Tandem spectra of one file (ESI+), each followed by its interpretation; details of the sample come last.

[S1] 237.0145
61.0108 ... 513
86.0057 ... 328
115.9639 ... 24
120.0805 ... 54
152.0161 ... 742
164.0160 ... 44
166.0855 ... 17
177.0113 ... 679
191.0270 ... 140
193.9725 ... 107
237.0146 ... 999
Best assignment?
[M+H]+ of C10H8N2OS2; best candidate, uncertain: 2-(4,5-dihydro-1,3-thiazol-2-yl)-1,3-benzothiazol-6-ol, Oc1ccc2nc(C3=NCCS3)sc2c1. Class: Benzothiazoles. RT 361 s.
Fragment ions: 237.0146 C10H9N2OS2+ (precursor) | 191.0270 C9H7N2OS+ (loss of CH2S) | 177.0113 C8H5N2OS+ (loss of C2H4S) | 164.0160 C8H6NOS+ (loss of C2H3NS) | 152.0161 C7H6NOS+ (loss of C3H3NS) | 86.0057 C3H4NS+ (loss of C7H5NOS) | 61.0108 C2H5S+ (loss of C8H4N2OS)
Possible structures for C10H8N2OS2 [M+H]+ (probability): 2-(4,5-dihydro-1,3-thiazol-2-yl)-1,3-benzothiazol-6-ol, Oc1ccc2nc(C3=NCCS3)sc2c1 (51%) | 2-(4,5-dihydro-1,3-thiazol-2-yl)-1,2-benzothiazol-3-one, O=c1c2ccccc2sn1C1=NCCS1 (4%) | 2-(4,5-dihydro-1,3-thiazol-2-yl)-1,3-benzothiazol-4-ol, Oc1cccc2sc(C3=NCCS3)nc12 (4%) | other (41%)

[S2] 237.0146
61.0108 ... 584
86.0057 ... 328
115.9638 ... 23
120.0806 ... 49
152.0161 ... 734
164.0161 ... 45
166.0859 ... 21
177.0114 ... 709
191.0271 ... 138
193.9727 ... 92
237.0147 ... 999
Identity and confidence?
[M+H]+ of C10H8N2OS2; best candidate, uncertain: 2-(4,5-dihydro-1,3-thiazol-2-yl)-1,3-benzothiazol-6-ol, Oc1ccc2nc(C3=NCCS3)sc2c1. Class: Benzothiazoles. RT 350 s.
Fragment ions: 237.0147 C10H9N2OS2+ (precursor) | 191.0271 C9H7N2OS+ (loss of CH2S) | 177.0114 C8H5N2OS+ (loss of C2H4S) | 164.0161 C8H6NOS+ (loss of C2H3NS) | 152.0161 C7H6NOS+ (loss of C3H3NS) | 86.0057 C3H4NS+ (loss of C7H5NOS) | 61.0108 C2H5S+ (loss of C8H4N2OS)
Possible structures for C10H8N2OS2 [M+H]+ (probability): 2-(4,5-dihydro-1,3-thiazol-2-yl)-1,3-benzothiazol-6-ol, Oc1ccc2nc(C3=NCCS3)sc2c1 (51%) | 2-(4,5-dihydro-1,3-thiazol-2-yl)-1,2-benzothiazol-3-one, O=c1c2ccccc2sn1C1=NCCS1 (4%) | 2-(4,5-dihydro-1,3-thiazol-2-yl)-1,3-benzothiazol-4-ol, Oc1cccc2sc(C3=NCCS3)nc12 (4%) | other (41%)

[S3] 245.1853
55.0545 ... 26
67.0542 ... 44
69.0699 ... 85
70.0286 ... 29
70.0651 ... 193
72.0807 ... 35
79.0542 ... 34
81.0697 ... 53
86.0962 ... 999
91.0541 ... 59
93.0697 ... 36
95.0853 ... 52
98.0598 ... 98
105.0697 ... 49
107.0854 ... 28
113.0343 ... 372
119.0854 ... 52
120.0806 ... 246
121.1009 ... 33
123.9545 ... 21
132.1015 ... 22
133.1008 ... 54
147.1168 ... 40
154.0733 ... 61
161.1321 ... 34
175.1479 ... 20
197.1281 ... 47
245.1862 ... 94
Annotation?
Likely H-Leu-Ile-OH, CCC(C)C(NC(=O)C(N)CC(C)C)C(=O)O or a close isomer (C12H24N2O3, [M+H]+). Class: Carboxylic acids and derivatives. RT 350 s.
Fragment ions: 245.1862 C12H25N2O3+ (precursor) | 197.1281 C10H17N2O2+ (loss of C2H8O) | 147.1168 C11H15+ (loss of CH10N2O3) | 133.1008 C10H13+ (loss of C2H12N2O3) | 120.0806 C8H10N+ (loss of C4H15NO3) | 119.0854 C9H11+ (loss of C3H14N2O3) | 113.0343 C4H5N2O2+ (loss of C8H20O) | 105.0697 C8H9+ (loss of C4H16N2O3) | 98.0598 C5H8NO+ (loss of C7H17NO2) | 95.0853 C7H11+ (loss of C5H14N2O3) | 91.0541 C7H7+ (loss of C5H18N2O3) | 86.0962 C5H12N+ (loss of C7H13NO3) | 81.0697 C6H9+ (loss of C6H16N2O3) | 70.0651 C4H8N+ (loss of C8H17NO3) | 69.0699 C5H9+ (loss of C7H16N2O3) | 67.0542 C5H7+ (loss of C7H18N2O3)
Possible structures for C12H24N2O3 [M+H]+ (probability): H-Leu-Ile-OH, CCC(C)C(NC(=O)C(N)CC(C)C)C(=O)O (5%) | Leucylleucine, CC(C)CC(N)C(=O)NC(CC(C)C)C(=O)O (5%) | H-Ile-Leu-OH, CCC(C)C(N)C(=O)NC(CC(C)C)C(=O)O (5%) | Isoleucylisoleucine, CCC(C)C(N)C(=O)NC(C(=O)O)C(C)CC (4%) | other (81%)

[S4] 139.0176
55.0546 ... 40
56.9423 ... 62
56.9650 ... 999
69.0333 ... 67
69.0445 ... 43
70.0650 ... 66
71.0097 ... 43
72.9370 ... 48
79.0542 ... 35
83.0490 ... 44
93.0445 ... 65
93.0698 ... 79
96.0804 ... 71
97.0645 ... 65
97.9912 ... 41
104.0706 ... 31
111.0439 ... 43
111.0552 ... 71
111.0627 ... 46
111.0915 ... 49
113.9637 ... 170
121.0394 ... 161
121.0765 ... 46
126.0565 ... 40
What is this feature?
Probably not a sample metabolite as such: calcium adduct ion, CaC4H7N2O+. A better scan would help confirm this. RT 355 s.

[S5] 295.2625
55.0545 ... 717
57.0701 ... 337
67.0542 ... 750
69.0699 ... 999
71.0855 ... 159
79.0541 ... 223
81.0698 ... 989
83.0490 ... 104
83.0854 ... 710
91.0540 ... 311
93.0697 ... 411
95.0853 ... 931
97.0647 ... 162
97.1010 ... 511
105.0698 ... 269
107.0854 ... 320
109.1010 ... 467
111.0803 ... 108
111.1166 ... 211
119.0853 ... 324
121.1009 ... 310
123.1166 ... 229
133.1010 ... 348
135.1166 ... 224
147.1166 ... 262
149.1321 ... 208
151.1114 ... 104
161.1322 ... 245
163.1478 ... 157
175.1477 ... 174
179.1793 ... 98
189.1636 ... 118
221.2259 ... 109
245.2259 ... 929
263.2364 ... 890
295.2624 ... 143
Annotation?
Tentatively the lipid FA 18:1;O methyl ester (C19H36O3, [M+H-H2O]+). RT 348 s.
Fragment ions: 295.2624 C19H35O2+ (precursor) | 263.2364 C18H31O+ (loss of CH4O) | 245.2259 C18H29+ (loss of CH6O2) | 221.2259 C16H29+ (loss of C3H6O2) | 179.1793 C13H23+ (loss of C6H12O2) | 163.1478 C12H19+ (loss of C7H16O2) | 161.1322 C12H17+ (loss of C7H18O2) | 151.1114 C10H15O+ (loss of C9H20O) | 149.1321 C11H17+ (loss of C8H18O2) | 147.1166 C11H15+ (loss of C8H20O2) | 135.1166 C10H15+ (loss of C9H20O2) | 133.1010 C10H13+ (loss of C9H22O2) | 123.1166 C9H15+ (loss of C10H20O2) | 121.1009 C9H13+ (loss of C10H22O2) | 119.0853 C9H11+ (loss of C10H24O2) | 111.1166 C8H15+ (loss of C11H20O2) | 111.0803 C7H11O+ (loss of C12H24O) | 109.1010 C8H13+ (loss of C11H22O2) | 107.0854 C8H11+ (loss of C11H24O2) | 105.0698 C8H9+ (loss of C11H26O2) | 97.1010 C7H13+ (loss of C12H22O2) | 97.0647 C6H9O+ (loss of C13H26O) | 95.0853 C7H11+ | 93.0697 C7H9+ | 91.0540 C7H7+ | 83.0854 C6H11+ | 83.0490 C5H7O+ | 81.0698 C6H9+ | 79.0541 C6H7+ | 71.0855 C5H11+ | 69.0699 C5H9+ | 67.0542 C5H7+ | 57.0701 C4H9+ | 55.0545 C4H7+

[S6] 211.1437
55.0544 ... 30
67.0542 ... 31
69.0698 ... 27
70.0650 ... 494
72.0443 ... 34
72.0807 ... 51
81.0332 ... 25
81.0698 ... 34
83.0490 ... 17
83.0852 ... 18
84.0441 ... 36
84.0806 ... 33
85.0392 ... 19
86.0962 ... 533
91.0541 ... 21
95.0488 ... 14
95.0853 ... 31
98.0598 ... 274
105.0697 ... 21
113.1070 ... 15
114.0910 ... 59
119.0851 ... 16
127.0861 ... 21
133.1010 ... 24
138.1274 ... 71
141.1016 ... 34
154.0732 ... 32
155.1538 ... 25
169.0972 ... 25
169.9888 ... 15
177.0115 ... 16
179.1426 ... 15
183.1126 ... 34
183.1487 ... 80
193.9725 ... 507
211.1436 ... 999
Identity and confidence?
Likely Cyclo(proline-leucine), CC(C)CC1NC(=O)C2CCCN2C1=O or a close isomer (C11H18N2O2, [M+H]+). Class: Carboxylic acids and derivatives. RT 355 s.
Fragment ions: 211.1436 C11H19N2O2+ (precursor) | 183.1487 C10H19N2O+ (loss of CO) | 183.1126 C9H15N2O2+ (loss of C2H4) | 169.0972 C8H13N2O2+ (loss of C3H6) | 155.1538 C9H19N2+ (loss of C2O2) | 141.1016 C7H13N2O+ (loss of C4H6O) | 138.1274 C9H16N+ (loss of C2H3NO2) | 133.1010 C10H13+ (loss of CH6N2O2) | 114.0910 C6H12NO+ (loss of C5H7NO) | 98.0598 C5H8NO+ (loss of C6H11NO) | 95.0853 C7H11+ (loss of C4H8N2O2) | 86.0962 C5H12N+ (loss of C6H7NO2) | 84.0806 C5H10N+ (loss of C6H9NO2) | 84.0441 C4H6NO+ (loss of C7H13NO) | 81.0698 C6H9+ (loss of C5H10N2O2) | 81.0332 C5H5O+ (loss of C6H14N2O) | 72.0807 C4H10N+ (loss of C7H9NO2) | 72.0443 C3H6NO+ (loss of C8H13NO) | 70.0650 C4H8N+ (loss of C7H11NO2) | 69.0698 C5H9+ (loss of C6H10N2O2) | 67.0542 C5H7+ (loss of C6H12N2O2) | 55.0544 C4H7+ (loss of C7H12N2O2)
Possible structures for C11H18N2O2 [M+H]+ (probability): Cyclo(proline-leucine), CC(C)CC1NC(=O)C2CCCN2C1=O (48%) | other (52%)

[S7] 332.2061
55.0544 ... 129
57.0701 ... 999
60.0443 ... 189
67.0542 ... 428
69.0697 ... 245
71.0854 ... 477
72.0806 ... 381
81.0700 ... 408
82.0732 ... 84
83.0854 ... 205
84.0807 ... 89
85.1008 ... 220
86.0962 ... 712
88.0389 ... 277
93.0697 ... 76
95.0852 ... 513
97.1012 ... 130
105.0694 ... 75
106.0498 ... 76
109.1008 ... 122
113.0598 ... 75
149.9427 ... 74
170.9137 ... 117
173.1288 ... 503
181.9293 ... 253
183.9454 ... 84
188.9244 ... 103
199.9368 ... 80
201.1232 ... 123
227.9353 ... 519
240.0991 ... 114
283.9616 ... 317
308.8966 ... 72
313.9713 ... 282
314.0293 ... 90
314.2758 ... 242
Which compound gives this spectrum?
C16H30NO6+; most likely C16H29NO6 as [M+H]+. No structure assigned. RT 352 s.
Fragment ions: 113.0598 C6H9O2+ | 109.1008 C8H13+ | 106.0498 C3H8NO3+ | 105.0694 C8H9+ | 97.1012 C7H13+ | 95.0852 C7H11+ | 93.0697 C7H9+ | 88.0389 C3H6NO2+ | 86.0962 C5H12N+ | 85.1008 C6H13+ | 84.0807 C5H10N+ | 83.0854 C6H11+ | 81.0700 C6H9+ | 72.0806 C4H10N+ | 71.0854 C5H11+ | 69.0697 C5H9+ | 67.0542 C5H7+ | 60.0443 C2H6NO+ | 57.0701 C4H9+ | 55.0544 C4H7+

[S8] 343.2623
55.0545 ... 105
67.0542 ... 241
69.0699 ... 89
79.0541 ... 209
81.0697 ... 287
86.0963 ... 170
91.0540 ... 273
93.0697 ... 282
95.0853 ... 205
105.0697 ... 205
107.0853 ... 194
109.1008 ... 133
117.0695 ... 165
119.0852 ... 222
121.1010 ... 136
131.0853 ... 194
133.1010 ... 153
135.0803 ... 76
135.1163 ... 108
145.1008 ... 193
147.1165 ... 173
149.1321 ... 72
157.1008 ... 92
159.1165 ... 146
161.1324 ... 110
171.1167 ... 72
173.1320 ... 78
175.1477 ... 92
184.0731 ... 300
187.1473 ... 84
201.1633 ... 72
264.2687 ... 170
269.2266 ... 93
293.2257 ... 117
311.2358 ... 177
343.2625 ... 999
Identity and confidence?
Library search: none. Formula: undetermined. Losses from the precursor: CH4O to 311.2358. Low-mass fragments fit 173.1320 C13H17+, 171.1167 C13H15+, 161.1324 C12H17+, 159.1165 C12H15+, 157.1008 C12H13+, 149.1321 C11H17+, 147.1165 C11H15+, 145.1008 C11H13+, 135.1163 C10H15+, 135.0803 C9H11O+, 133.1010 C10H13+, 131.0853 C10H11+, 121.1010 C9H13+, 119.0852 C9H11+, 117.0695 C9H9+, 109.1008 C8H13+, 107.0853 C8H11+, 105.0697 C8H9+, 95.0853 C7H11+, 93.0697 C7H9+, 91.0540 C7H7+, 86.0963 C5H12N+, 81.0697 C6H9+, 79.0541 C6H7+, 69.0699 C5H9+, 67.0542 C5H7+, 55.0545 C4H7+. Possible markers: 91.0540 (benzyl or tropylium). RT 362 s.

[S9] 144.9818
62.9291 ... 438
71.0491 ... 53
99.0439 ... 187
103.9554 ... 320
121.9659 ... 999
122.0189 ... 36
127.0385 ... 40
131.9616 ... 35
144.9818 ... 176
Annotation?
Likely inorganic or metal-containing ion. A better scan would help confirm this. RT 357 s.

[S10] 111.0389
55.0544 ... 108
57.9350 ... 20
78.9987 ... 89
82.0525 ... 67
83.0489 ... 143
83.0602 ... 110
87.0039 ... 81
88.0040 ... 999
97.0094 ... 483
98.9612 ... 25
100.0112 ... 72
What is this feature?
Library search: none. Formula: undetermined. RT 362 s.

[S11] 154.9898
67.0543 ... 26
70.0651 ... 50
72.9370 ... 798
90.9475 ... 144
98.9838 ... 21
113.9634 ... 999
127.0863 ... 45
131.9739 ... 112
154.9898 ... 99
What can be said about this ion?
Likely inorganic or metal-containing ion. RT 356 s.

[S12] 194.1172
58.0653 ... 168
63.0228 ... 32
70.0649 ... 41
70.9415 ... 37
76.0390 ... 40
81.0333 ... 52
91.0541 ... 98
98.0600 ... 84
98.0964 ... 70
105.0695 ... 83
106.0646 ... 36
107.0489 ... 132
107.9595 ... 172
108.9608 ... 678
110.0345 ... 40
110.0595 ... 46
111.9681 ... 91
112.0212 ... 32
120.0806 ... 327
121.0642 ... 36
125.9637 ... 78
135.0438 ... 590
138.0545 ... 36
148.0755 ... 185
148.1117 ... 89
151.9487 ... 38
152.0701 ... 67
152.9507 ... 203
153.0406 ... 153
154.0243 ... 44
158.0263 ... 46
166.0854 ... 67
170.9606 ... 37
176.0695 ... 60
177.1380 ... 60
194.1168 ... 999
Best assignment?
C11H16NO2+; most likely C11H15NO2 as [M+H]+. No structure assigned. RT 355 s.
Fragment ions: 194.1168 C11H16NO2+ (precursor) | 166.0854 C9H12NO2+ (loss of C2H4) | 152.0701 C8H10NO2+ (loss of C3H6) | 148.1117 C10H14N+ (loss of CH2O2) | 148.0755 C9H10NO+ (loss of C2H6O) | 138.0545 C7H8NO2+ (loss of C4H8) | 135.0438 C8H7O2+ (loss of C3H9N) | 121.0642 C8H9O+ (loss of C3H7NO) | 120.0806 C8H10N+ (loss of C3H6O2) | 110.0595 C6H8NO+ (loss of C5H8O) | 107.0489 C7H7O+ (loss of C4H9NO) | 106.0646 C7H8N+ (loss of C4H8O2) | 105.0695 C8H9+ (loss of C3H7NO2) | 98.0964 C6H12N+ (loss of C5H4O2) | 98.0600 C5H8NO+ (loss of C6H8O) | 91.0541 C7H7+ (loss of C4H9NO2) | 81.0333 C5H5O+ (loss of C6H11NO) | 76.0390 C2H6NO2+ (loss of C9H10) | 70.0649 C4H8N+ (loss of C7H8O2) | 63.0228 C5H3+ (loss of C6H13NO2) | 58.0653 C3H8N+ (loss of C8H8O2)

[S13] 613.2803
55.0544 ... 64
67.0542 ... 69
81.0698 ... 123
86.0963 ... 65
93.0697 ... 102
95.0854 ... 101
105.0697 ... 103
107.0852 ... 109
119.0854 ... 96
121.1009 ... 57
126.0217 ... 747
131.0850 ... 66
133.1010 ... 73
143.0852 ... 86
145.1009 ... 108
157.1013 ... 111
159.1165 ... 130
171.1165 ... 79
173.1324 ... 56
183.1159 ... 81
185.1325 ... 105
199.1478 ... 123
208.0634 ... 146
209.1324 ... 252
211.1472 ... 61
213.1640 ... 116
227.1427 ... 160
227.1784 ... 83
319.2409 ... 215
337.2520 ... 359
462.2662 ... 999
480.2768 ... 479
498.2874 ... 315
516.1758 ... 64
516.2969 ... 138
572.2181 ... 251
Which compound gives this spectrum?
The ion is C26H49N2O10S2+. Class: Steroids and steroid derivatives. RT 350 s.
Fragment ions: 516.2969 C26H46NO7S+ (loss of H3NO3S) | 227.1784 C17H23+ | 227.1427 C16H19O+ | 213.1640 C16H21+ | 211.1472 C16H19+ | 209.1324 C16H17+ | 208.0634 C7H14NO4S+ | 199.1478 C15H19+ | 185.1325 C14H17+ | 183.1159 C14H15+ | 173.1324 C13H17+ | 171.1165 C13H15+ | 159.1165 C12H15+ | 157.1013 C12H13+ | 145.1009 C11H13+ | 143.0852 C11H11+ | 133.1010 C10H13+ | 131.0850 C10H11+ | 126.0217 C2H8NO3S+ | 121.1009 C9H13+ | 119.0854 C9H11+ | 107.0852 C8H11+ | 105.0697 C8H9+ | 95.0854 C7H11+ | 93.0697 C7H9+ | 86.0963 C5H12N+ | 81.0698 C6H9+ | 67.0542 C5H7+ | 55.0544 C4H7+

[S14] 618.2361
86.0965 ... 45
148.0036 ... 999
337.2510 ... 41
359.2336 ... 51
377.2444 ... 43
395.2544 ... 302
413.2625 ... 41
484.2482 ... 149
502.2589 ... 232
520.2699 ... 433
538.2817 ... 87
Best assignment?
Tentatively 3-Sulfocholyltaurine, CC(CCC(=O)NCCS(=O)(=O)O)C1CCC2C3C(O)CC4CC(OS(=O)(=O)O)CCC4(C)C3CC(O)C12C or a related isomer (C26H45NO10S2, [M+Na]+). RT 354 s.
Fragment ions: 520.2699 C26H43NNaO6S+ (loss of H2O4S) | 502.2589 C25H42O8S+• | 484.2482 C25H40O7S+• | 337.2510 C24H33O+ | 86.0965 C5H12N+
Possible structures for C26H45NO10S2 [M+Na]+ (probability): 3-Sulfocholyltaurine, CC(CCC(=O)NCCS(=O)(=O)O)C1CCC2C3C(O)CC4CC(OS(=O)(=O)O)CCC4(C)C3CC(O)C12C (14%) | CC(CCC(=O)NCCS(=O)(=O)O)C1CCC2C3C(OS(=O)(=O)O)CC4CC(O)CCC4(C)C3CC(O)C12C (9%) | CC(CCC(=O)NCCS(=O)(=O)O)C1CCC2C3C(OS(=O)(=O)O)C(O)C4CC(O)CCC4(C)C3CCC12C (7%) | other (70%)

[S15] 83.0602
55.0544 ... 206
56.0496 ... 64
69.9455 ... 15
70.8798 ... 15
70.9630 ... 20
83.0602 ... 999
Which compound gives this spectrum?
C4H7N2+; most likely C4H6N2 as [M+H]+. No structure assigned. RT 359 s.

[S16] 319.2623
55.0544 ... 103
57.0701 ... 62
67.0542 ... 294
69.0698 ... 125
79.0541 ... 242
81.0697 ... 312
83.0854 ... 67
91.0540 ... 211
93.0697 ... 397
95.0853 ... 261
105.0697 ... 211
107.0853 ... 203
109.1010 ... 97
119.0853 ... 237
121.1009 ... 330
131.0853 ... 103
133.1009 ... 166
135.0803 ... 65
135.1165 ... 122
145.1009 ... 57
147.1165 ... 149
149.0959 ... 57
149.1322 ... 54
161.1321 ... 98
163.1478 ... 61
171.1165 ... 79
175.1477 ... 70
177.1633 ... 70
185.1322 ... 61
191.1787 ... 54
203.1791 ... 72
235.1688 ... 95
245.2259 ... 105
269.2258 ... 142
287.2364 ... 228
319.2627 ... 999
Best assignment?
Tentatively the lipid FA 20:3;O methyl ester (C21H36O3, [M+H-H2O]+). RT 358 s.
Fragment ions: 319.2627 C21H35O2+ (precursor) | 287.2364 C20H31O+ (loss of CH4O) | 269.2258 C20H29+ (loss of CH6O2) | 245.2259 C18H29+ (loss of C3H6O2) | 235.1688 C15H23O2+ (loss of C6H12) | 203.1791 C15H23+ (loss of C6H12O2) | 191.1787 C14H23+ (loss of C7H12O2) | 177.1633 C13H21+ (loss of C8H14O2) | 175.1477 C13H19+ (loss of C8H16O2) | 171.1165 C13H15+ (loss of C8H20O2) | 163.1478 C12H19+ (loss of C9H16O2) | 161.1321 C12H17+ (loss of C9H18O2) | 149.1322 C11H17+ (loss of C10H18O2) | 149.0959 C10H13O+ (loss of C11H22O) | 147.1165 C11H15+ (loss of C10H20O2) | 145.1009 C11H13+ (loss of C10H22O2) | 135.1165 C10H15+ (loss of C11H20O2) | 135.0803 C9H11O+ (loss of C12H24O) | 133.1009 C10H13+ (loss of C11H22O2) | 131.0853 C10H11+ (loss of C11H24O2) | 121.1009 C9H13+ (loss of C12H22O2) | 119.0853 C9H11+ | 109.1010 C8H13+ | 107.0853 C8H11+ | 105.0697 C8H9+ | 95.0853 C7H11+ | 93.0697 C7H9+ | 91.0540 C7H7+ | 83.0854 C6H11+ | 81.0697 C6H9+ | 79.0541 C6H7+ | 69.0698 C5H9+ | 67.0542 C5H7+ | 57.0701 C4H9+ | 55.0544 C4H7+

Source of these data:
Organism or sample type: Mus musculus
MS platform: Q Exactive
Preparation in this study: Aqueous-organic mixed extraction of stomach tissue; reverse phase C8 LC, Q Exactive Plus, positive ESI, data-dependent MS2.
Sample: health: uninfected; time: 89 days; material: stomach tissue; method: C8 reverse phase, positive ESI, Q Exactive Plus, ddMS2; stomach position: left
Project: Mice GIMap Stomach Positive
